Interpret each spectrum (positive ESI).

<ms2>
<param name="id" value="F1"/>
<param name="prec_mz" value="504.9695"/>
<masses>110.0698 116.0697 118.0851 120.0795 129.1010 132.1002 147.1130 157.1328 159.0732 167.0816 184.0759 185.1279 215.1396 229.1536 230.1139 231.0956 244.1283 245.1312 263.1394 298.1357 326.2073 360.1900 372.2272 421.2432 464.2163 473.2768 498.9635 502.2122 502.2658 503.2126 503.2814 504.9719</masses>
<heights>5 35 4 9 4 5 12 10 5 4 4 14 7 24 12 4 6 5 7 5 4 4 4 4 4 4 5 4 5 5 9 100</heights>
<label>"" "C5H10NO2+" "C5H12NO2+" "" "" "C6H14NO2+" "" "C8H17N2O+" "C4H12N2NaO3+" "" "C12H10NO+" "" "" "" "" "C12H16NaO3+" "" "" "" "" "" "" "" "" "" "" "" "" "" "" "" "C19H20Br2N2NaO3+ (precursor)"</label>
</ms2>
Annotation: [M+Na]+ of C19H20Br2N2O3, probably CC1(C)OCC(NC(=O)Nc2ccc(Br)cc2Br)C(c2ccccc2)O1. Retention time: 375 s.
Structure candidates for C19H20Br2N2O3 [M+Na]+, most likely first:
  CC1(C)OCC(NC(=O)Nc2ccc(Br)cc2Br)C(c2ccccc2)O1: 0.83
  other: 0.17

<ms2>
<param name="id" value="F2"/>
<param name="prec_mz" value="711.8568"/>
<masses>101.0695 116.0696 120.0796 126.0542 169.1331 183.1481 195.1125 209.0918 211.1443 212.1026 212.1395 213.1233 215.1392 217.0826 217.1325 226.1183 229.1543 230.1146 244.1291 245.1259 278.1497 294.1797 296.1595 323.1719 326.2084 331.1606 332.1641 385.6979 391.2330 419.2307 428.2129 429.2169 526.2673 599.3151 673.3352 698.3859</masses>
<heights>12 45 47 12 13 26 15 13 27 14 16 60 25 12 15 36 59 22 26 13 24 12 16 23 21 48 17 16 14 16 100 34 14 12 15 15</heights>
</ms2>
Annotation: Fragments with one fitting formula: 116.0696 C5H10NO2+, 101.0695 C4H9N2O+. Retention time: 376 s.

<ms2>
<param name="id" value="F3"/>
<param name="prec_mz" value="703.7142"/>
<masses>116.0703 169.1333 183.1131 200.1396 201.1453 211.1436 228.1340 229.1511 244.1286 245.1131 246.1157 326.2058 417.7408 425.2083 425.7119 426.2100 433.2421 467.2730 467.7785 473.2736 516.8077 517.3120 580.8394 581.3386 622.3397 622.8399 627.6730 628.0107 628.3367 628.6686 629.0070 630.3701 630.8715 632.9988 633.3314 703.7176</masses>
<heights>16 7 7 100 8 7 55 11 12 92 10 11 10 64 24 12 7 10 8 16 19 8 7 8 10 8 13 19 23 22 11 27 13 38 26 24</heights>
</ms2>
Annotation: Fragments with one fitting formula: 116.0703 C5H10NO2+. Retention time: 407 s.

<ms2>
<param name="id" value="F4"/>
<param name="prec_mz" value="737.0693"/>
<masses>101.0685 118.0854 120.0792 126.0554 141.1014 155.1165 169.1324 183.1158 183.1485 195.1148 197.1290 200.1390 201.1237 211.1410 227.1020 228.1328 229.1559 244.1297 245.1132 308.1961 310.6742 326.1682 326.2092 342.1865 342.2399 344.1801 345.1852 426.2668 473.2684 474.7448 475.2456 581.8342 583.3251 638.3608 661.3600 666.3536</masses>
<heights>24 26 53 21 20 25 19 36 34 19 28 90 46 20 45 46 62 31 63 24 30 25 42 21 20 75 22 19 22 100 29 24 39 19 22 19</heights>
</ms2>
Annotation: Fragments with one fitting formula: 118.0854 C5H12NO2+, 101.0685 C4H9N2O+. Retention time: 423 s.

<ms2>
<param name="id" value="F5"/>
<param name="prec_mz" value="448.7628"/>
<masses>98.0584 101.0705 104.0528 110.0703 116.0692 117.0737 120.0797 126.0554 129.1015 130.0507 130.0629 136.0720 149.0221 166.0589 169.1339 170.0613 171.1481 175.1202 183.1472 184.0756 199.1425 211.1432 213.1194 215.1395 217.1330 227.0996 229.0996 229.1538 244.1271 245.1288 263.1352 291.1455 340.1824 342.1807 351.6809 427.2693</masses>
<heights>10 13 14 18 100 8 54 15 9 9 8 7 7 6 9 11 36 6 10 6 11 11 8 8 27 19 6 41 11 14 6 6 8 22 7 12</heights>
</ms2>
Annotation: Fragments with one fitting formula: 116.0692 C5H10NO2+, 101.0705 C4H9N2O+. Retention time: 357 s.

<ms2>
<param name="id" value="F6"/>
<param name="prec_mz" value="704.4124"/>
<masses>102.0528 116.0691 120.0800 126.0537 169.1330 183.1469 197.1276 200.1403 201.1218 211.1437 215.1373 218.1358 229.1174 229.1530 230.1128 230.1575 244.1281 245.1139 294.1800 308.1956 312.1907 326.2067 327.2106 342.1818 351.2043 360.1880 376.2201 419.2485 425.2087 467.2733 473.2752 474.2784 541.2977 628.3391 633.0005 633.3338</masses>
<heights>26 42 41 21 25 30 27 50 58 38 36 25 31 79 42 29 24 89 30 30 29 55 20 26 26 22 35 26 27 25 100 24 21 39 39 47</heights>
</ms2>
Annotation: Fragments with one fitting formula: 116.0691 C5H10NO2+, 102.0528 C4H8NO2+. Retention time: 414 s.

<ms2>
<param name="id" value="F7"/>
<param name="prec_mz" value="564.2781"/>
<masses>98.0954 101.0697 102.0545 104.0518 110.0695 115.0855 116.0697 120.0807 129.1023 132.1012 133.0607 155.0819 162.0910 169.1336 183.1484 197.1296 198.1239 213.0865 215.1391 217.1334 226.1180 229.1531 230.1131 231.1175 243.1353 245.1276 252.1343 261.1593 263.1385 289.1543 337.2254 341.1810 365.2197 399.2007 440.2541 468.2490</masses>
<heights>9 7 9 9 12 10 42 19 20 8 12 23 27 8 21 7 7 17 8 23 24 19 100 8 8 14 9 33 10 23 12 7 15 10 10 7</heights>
<label>"C6H12N+" "C4H9N2O+" "C4H8NO2+" "" "C5H8N3+" "C5H11N2O+" "C5H10NO2+" "" "" "C6H14NO2+" "C4H9N2O3+" "C7H11N2O2+" "C10H12NO+" "C9H17N2O+" "" "" "" "C9H13N2O4+" "C10H19N2O3+" "C13H17N2O+" "C10H16N3O3+" "" "C9H16N3O4+" "" "" "C14H17N2O2+" "" "" "" "" "" "" "" "" "C25H34N3O4+ (loss of C5H4N2O2)" "C26H34N3O5+ (loss of C4H4N2O)"</label>
</ms2>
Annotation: Ion C30H38N5O6+, likely [M+H]+ of C30H37N5O6; structure open. Class: Polypeptides. A better scan would help confirm this. Retention time: 363 s.
Structure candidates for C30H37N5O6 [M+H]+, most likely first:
  NCC(=O)N1CCCC1C(=O)NC(Cc1ccccc1)C(=O)N1CCCC1C(=O)NC(Cc1ccccc1)C(=O)O (in silico): 0.17
  other: 0.83

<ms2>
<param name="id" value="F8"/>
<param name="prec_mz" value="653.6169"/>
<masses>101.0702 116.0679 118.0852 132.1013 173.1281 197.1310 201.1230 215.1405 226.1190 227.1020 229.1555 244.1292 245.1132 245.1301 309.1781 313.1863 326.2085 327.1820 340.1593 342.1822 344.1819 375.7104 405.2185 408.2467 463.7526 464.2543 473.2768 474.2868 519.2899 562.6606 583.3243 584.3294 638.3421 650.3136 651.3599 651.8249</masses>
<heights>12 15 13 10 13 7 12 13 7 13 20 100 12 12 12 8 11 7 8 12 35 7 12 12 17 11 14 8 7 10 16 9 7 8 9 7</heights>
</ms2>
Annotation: Ranked ion formulas (unconfirmed): C40H81N2O4+ (68% of fragment height). Fragments with one fitting formula: 118.0852 C5H12NO2+, 101.0702 C4H9N2O+. Retention time: 422 s.

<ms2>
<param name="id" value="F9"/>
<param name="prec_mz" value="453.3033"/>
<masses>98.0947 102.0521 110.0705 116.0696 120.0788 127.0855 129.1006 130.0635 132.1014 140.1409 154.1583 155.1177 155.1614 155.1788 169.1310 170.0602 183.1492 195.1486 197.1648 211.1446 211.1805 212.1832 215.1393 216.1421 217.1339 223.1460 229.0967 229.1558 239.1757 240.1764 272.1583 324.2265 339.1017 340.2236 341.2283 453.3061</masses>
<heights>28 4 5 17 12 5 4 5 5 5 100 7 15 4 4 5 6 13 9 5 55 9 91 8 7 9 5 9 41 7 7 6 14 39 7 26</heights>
<label>"C6H12N+" "" "C5H8N3+" "C5H10NO2+" "" "C6H11N2O+" "" "C9H8N+" "C6H14NO2+" "C9H18N+" "C10H20N+" "C8H15N2O+" "" "C11H23+" "C9H17N2O+" "C11H8NO+" "" "C11H19N2O+" "C11H21N2O+" "" "C12H23N2O+" "" "" "" "C13H17N2O+" "C17H19+" "C13H13N2O2+" "" "" "" "C12H22N3O4+ (loss of C11H19NO)" "" "" "" "" "C23H41N4O5+ (precursor)"</label>
</ms2>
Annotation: Ion C23H41N4O5+, likely [M+H]+ of C23H40N4O5; structure open. Retention time: 379 s.

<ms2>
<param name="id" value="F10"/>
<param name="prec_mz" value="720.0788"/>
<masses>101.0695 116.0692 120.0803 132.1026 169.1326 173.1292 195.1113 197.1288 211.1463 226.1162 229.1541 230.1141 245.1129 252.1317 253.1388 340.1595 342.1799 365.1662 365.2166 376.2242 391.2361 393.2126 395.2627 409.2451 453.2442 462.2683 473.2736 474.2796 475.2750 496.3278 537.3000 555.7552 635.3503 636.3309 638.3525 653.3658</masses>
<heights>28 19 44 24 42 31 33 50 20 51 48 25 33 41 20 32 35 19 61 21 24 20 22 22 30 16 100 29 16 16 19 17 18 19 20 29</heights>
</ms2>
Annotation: Fragments with one fitting formula: 116.0692 C5H10NO2+, 101.0695 C4H9N2O+. Retention time: 428 s.

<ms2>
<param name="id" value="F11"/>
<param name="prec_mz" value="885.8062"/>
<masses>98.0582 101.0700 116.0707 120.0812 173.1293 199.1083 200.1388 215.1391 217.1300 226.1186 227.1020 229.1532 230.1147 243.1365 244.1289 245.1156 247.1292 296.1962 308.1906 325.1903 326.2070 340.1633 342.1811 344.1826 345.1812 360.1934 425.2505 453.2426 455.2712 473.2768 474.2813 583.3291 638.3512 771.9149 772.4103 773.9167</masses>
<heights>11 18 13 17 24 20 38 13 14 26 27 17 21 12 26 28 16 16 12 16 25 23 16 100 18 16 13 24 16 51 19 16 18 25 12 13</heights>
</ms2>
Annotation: Fragments with one fitting formula: 116.0707 C5H10NO2+, 101.0700 C4H9N2O+. Retention time: 424 s.

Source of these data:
Source: Photorhabdus or Xenorhabdus
Instrument: impact
Preparation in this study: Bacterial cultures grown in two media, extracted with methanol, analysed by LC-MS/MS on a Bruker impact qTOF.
Extract: methanol
Material: bacterial culture extract
Method: Bruker impact qTOF LC-MS/MS
Title: PhotoXeno Thai screen
MassIVE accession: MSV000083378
